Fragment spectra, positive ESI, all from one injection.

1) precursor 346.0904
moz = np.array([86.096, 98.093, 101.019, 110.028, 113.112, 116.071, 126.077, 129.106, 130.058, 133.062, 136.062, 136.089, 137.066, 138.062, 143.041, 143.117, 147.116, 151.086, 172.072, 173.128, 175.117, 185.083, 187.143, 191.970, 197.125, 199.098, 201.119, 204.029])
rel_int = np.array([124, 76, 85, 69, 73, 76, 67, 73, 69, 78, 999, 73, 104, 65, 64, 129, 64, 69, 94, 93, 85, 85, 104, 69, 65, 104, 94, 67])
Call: Tentative composition C15H17NNaO7+. The call may need more than this one scan. Retention 35 s.

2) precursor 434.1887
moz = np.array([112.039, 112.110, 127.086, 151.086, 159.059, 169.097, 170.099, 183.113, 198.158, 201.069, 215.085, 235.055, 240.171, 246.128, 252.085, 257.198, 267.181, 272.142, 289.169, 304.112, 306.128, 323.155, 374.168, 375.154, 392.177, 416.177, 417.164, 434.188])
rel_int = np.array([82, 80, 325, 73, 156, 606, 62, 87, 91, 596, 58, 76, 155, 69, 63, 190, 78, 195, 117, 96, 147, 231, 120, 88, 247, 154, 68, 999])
annotation = ["C5H6NO2+", "", "C6H11N2O+", "C8H11N2O+", "C6H11N2OS+", "C8H13N2O2+", "", "C9H15N2O2+", "", "", "", "", "C12H22N3O2+", "", "", "C12H25N4O2+", "C13H23N4O2+", "C12H22N3O2S+", "C12H25N4O2S+", "C15H18N3O2S+", "C12H24N3O2S2+", "", "C15H28N5O2S2+ (C2H4O2 lost)", "", "C15H30N5O3S2+ (C2H2O lost)", "C17H30N5O3S2+ (H2O lost)", "", "C17H32N5O4S2+ (precursor)"]
Call: Likely formula C17H31N5O4S2 ([M+H]+, ion C17H32N5O4S2+). Likely class: Carboxylic acids and derivatives. Retention 40 s.

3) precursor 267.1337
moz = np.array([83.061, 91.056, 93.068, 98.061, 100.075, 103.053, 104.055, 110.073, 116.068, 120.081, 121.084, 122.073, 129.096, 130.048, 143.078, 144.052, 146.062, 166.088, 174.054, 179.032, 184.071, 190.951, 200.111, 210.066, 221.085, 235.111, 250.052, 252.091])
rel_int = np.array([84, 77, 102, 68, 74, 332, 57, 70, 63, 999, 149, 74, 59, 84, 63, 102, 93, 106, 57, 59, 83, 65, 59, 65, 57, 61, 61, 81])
annotation = ["C4H7N2+", "", "", "", "C5H10NO+", "C8H7+", "", "", "", "C8H10N+", "", "", "", "", "", "", "", "", "C10H8NO2+ (C3H11NO2 lost)", "", "", "", "", "", "", "", "", ""]
Call: Tentative composition C13H19N2O4+. Likely class: Carboxylic acids and derivatives. Retention 45 s.

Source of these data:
Organism or sample type: Mus musculus
Acquired on: impact
This injection: genotype: ApoE knockout; material: feces
Project: ApoE-Knockout Mice Hypoxia Antibiotics
Tags: Fecal, Mouse, Hypoxia
MassIVE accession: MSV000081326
